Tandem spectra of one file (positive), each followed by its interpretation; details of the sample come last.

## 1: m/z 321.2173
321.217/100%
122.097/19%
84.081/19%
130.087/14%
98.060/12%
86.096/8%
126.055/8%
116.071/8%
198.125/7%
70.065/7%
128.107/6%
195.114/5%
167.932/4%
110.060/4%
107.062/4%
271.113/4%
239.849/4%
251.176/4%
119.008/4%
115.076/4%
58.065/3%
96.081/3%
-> Ion formula probably C18H29N2O3+. Confidence 0.59. RT = 2.3 min.
Assigned peaks: 58.065 C3H8N+; 70.065 C4H8N+; 84.081 C5H10N+; 86.096 C5H12N+; 96.081 C6H10N+; 98.060 C5H8NO+; 110.060 C6H8NO+; 115.076 C6H11O2+; 116.071 C5H10NO2+; 122.097 C8H12N+; 126.055 C6H8NO2+; 128.107 C7H14NO+; 130.087 C6H12NO2+; 195.114 C10H15N2O2+; 251.176 C14H23N2O2+ (loss of C4H6O); 321.217 C18H29N2O3+ precursor

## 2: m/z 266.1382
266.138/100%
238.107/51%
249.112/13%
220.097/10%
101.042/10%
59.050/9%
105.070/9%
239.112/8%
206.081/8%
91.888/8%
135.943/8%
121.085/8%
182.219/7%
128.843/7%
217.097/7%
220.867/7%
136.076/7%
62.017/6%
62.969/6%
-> Ion formula probably C14H20NO4+. Confidence 0.60. RT = 2.4 min.
Assigned peaks: 59.050 C3H7O+; 105.070 C8H9+; 136.076 C8H10NO+; 206.081 C11H12NO3+ (loss of C3H8O); 220.097 C12H14NO3+ (loss of C2H6O); 238.107 C12H16NO4+ (loss of C2H4); 249.112 C14H17O4+ (loss of NH3); 266.138 C14H20NO4+ precursor

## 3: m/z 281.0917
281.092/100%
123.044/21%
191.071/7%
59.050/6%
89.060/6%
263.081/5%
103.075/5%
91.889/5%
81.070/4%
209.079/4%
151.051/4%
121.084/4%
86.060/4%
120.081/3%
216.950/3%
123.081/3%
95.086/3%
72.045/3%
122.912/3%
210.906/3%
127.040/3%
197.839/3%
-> Ion formula probably C16H13N2O3+. RT = 2.6 min

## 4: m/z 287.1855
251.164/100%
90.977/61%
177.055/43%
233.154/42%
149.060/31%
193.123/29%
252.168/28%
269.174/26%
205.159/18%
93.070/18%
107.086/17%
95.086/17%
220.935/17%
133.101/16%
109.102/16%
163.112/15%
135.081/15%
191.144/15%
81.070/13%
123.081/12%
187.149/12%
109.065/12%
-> Ion formula probably C15H27O5+. Confidence 0.87. RT = 2.7 min.
Assigned peaks: 81.070 C6H9+; 93.070 C7H9+; 95.086 C7H11+; 107.086 C8H11+; 109.065 C7H9O+; 109.102 C8H13+; 123.081 C8H11O+; 133.101 C10H13+; 135.081 C9H11O+; 149.060 C9H9O2+; 187.149 C14H19+; 191.144 C13H19O+ (loss of C2H8O4); 193.123 C12H17O2+ (loss of C3H10O3); 205.159 C14H21O+ (loss of CH6O4); 233.154 C15H21O2+ (loss of 3 H2O); 251.164 C15H23O3+ (loss of 2 H2O); 269.174 C15H25O4+ (loss of H2O)

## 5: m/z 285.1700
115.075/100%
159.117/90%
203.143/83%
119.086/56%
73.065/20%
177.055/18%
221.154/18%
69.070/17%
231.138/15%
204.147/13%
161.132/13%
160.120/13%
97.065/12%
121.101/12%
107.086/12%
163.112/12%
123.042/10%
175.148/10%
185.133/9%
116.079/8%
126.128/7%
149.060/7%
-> Ion C15H25O5+, likely [M+H]+ of C15H24O5; structure open. Confidence 0.75. RT = 2.8 min.
Assigned peaks: 69.070 C5H9+; 73.065 C4H9O+; 97.065 C6H9O+; 107.086 C8H11+; 115.075 C6H11O2+; 119.086 C9H11+; 121.101 C9H13+; 149.060 C9H9O2+; 159.117 C12H15+; 161.132 C12H17+; 163.112 C11H15O+; 175.148 C13H19+; 185.133 C14H17+; 203.143 C14H19O+ (loss of CH6O4); 221.154 C14H21O2+ (loss of CH2O2 + H2O); 231.138 C15H19O2+ (loss of 3 H2O)

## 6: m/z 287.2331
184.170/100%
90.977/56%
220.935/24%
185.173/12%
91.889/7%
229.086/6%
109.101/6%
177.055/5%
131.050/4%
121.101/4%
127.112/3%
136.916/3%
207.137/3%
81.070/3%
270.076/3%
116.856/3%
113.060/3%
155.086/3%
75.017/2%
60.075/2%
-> [M+H]+ of C15H30N2O3; best candidate, uncertain: carboxymethyl-dimethyl-[3-(octanoylamino)propyl]azanium, CCCCCCCC(=O)NCCC[N+](C)(C)CC(=O)[O-]. Class: Carboxylic acids and derivatives. This scan alone may not settle the call. Confidence 0.70. RT = 3.1 min.
Structure candidates for C15H30N2O3 [M+H]+, most likely first: 0.70 carboxymethyl-dimethyl-[3-(octanoylamino)propyl]azanium, CCCCCCCC(=O)NCCC[N+](C)(C)CC(=O)[O-]; 0.30 not listed
Assigned peaks: 109.101 C8H13+; 131.050 C9H7O+; 184.170 C11H22NO+

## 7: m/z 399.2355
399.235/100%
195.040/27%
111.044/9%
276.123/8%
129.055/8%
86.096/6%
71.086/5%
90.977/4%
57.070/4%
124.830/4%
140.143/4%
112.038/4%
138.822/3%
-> Fragments with one fitting formula: 140.143 C9H18N+, 129.055 C6H9O3+, 111.044 C6H7O2+, 86.096 C5H12N+, 71.086 C5H11+, 57.070 C4H9+. RT = 3.4 min

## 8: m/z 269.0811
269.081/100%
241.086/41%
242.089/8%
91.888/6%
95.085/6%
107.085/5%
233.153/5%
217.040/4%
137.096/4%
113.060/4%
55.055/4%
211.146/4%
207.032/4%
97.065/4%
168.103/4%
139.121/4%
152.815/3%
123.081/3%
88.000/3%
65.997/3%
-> Composition C16H13O4+; not identified further. This scan alone may not settle the call. RT = 3.5 min

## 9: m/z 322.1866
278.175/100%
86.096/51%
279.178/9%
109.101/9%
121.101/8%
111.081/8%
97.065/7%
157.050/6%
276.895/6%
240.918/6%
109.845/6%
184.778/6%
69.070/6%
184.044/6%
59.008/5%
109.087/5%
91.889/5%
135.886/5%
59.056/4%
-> Ion formula probably C14H28NO7+. This scan alone may not settle the call. RT = 3.6 min

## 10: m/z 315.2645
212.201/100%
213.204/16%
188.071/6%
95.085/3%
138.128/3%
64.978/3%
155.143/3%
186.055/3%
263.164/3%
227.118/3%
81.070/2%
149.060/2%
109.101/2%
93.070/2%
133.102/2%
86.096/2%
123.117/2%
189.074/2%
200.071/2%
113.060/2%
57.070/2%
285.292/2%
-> [M+H]+ of C17H34N2O3; best candidate, uncertain: 2-[3-(decanoylamino)propyl-dimethylazaniumyl]acetate, CCCCCCCCCC(=O)NCCC[N+](C)(C)CC(=O)[O-]. Confidence 0.51. RT = 3.7 min.
Structure candidates for C17H34N2O3 [M+H]+, most likely first: 0.51 2-[3-(decanoylamino)propyl-dimethylazaniumyl]acetate, CCCCCCCCCC(=O)NCCC[N+](C)(C)CC(=O)[O-]; 0.49 not listed
Assigned peaks: 212.201 C13H26NO+

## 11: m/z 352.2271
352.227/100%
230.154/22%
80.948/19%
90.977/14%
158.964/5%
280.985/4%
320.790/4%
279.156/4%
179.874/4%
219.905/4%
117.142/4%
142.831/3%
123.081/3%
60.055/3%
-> Ion formula probably C23H30NO2+. RT = 4.0 min

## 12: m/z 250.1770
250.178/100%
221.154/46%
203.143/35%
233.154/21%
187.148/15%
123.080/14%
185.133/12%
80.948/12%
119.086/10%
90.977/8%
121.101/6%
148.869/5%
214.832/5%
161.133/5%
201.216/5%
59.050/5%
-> Ion formula probably C13H25NNaO2+. Another ion of the same compound would help confirm this. RT = 4.5 min

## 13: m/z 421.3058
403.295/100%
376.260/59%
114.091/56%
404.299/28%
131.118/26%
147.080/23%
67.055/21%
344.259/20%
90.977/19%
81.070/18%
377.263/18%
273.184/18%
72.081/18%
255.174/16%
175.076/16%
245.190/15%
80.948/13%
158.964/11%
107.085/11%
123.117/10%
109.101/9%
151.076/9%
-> Ion C24H41N2O4+, likely [M+H]+ of C24H40N2O4; structure open. This scan alone may not settle the call. Confidence 0.71. RT = 4.6 min.
Assigned peaks: 67.055 C5H7+; 72.081 C4H10N+; 81.070 C6H9+; 107.085 C8H11+; 109.101 C8H13+; 114.091 C6H12NO+; 123.117 C9H15+; 131.118 C6H15N2O+; 147.080 C10H11O+; 151.076 C9H11O2+; 175.076 C11H11O2+; 245.190 C17H25O+; 273.184 C18H25O2+; 344.259 C22H34NO2+ (loss of C2H7NO2); 403.295 C24H39N2O3+ (loss of H2O)

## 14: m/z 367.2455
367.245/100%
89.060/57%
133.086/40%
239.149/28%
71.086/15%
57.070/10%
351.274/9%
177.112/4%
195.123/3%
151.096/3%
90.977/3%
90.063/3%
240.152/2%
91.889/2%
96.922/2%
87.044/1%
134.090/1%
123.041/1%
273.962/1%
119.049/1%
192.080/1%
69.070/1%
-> Fragments with one fitting formula: 151.096 C6H15O4+, 133.086 C6H13O3+, 89.060 C4H9O2+, 71.086 C5H11+, 57.070 C4H9+. RT = 4.8 min

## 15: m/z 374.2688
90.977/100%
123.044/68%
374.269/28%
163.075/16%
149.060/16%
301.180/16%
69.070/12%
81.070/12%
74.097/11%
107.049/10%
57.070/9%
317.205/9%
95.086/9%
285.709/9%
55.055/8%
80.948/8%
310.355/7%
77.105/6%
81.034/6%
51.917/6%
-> Ion C23H36NO3+, likely [M+H]+ of C23H35NO3; structure open. Class: Phenols. Confidence 0.86. RT = 5.4 min.
Assigned peaks: 55.055 C4H7+; 57.070 C4H9+; 69.070 C5H9+; 74.097 C4H12N+; 81.034 C5H5O+; 81.070 C6H9+; 95.086 C7H11+; 107.049 C7H7O+; 123.044 C7H7O2+; 149.060 C9H9O2+; 163.075 C10H11O2+; 301.180 C19H25O3+ (loss of C4H11N); 374.269 C23H36NO3+ precursor

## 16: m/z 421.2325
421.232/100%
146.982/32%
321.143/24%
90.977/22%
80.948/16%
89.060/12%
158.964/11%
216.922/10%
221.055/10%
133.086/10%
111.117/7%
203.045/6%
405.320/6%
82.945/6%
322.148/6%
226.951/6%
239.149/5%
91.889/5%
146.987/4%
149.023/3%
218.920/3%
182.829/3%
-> [M+Na]+ of C18H39O7P, probably Tri(butoxyethyl)phosphate, CCCCOCCOP(=O)(OCCOCCCC)OCCOCCCC. Class: Organic phosphoric acids and derivatives. Confidence 0.84. RT = 5.6 min.
Structure candidates for C18H39O7P [M+Na]+, most likely first: 0.84 Tri(butoxyethyl)phosphate, CCCCOCCOP(=O)(OCCOCCCC)OCCOCCCC; 0.16 not listed
Assigned peaks: 89.060 C4H9O2+; 111.117 C8H15+; 133.086 C6H13O3+; 146.982 C2H5NaO4P+; 203.045 C6H13NaO4P+; 221.055 C6H15NaO5P+; 321.143 C12H27NaO6P+; 421.232 C18H39NaO7P+ precursor

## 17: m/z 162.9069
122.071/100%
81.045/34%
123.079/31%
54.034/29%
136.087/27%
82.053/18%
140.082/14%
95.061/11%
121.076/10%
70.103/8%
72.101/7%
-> Not annotated. RT = 6.7 min

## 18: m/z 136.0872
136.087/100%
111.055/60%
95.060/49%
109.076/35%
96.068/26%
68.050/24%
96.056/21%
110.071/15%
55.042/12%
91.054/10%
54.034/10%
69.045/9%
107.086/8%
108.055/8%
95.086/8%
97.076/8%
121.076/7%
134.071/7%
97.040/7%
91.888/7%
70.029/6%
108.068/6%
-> Ion formula probably C7H10N3+. Confidence 0.82. RT = 6.8 min.
Assigned peaks: 54.034 C3H4N+ (loss of C4H6N2); 68.050 C4H6N+ (loss of C3H4N2); 69.045 C3H5N2+ (loss of C4H5N); 95.060 C5H7N2+ (loss of C2H3N); 96.056 C4H6N3+ (loss of C3H4); 97.076 C5H9N2+ (loss of C2HN); 108.055 C5H6N3+ (loss of C2H4); 109.076 C6H9N2+ (loss of HCN); 110.071 C5H8N3+ (loss of C2H2); 136.087 C7H10N3+ precursor

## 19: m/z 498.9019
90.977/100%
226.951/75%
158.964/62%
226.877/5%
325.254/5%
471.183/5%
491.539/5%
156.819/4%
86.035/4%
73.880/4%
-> Reads as salt cluster ion (C7H3O10F6Na6+). Confidence 0.96. RT = 6.8 min

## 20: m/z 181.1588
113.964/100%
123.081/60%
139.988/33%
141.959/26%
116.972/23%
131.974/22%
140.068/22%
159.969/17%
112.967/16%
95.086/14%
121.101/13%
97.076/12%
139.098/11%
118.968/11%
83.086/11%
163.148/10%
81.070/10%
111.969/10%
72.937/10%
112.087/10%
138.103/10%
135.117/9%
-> Ion formula probably C12H21O+. Some main peaks are unassigned, so the spectrum may be mixed. RT = 7.0 min

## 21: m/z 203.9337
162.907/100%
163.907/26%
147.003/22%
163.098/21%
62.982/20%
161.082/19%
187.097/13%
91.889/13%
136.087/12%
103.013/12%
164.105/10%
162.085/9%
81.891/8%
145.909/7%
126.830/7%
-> Likely inorganic or metal-containing ion. Confidence 0.80. RT = 7.0 min

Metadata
Species: Homo sapiens
Acquired on: Q Exactive
Sample: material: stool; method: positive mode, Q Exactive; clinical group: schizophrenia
Title: Schizophrenia and aging study
Repository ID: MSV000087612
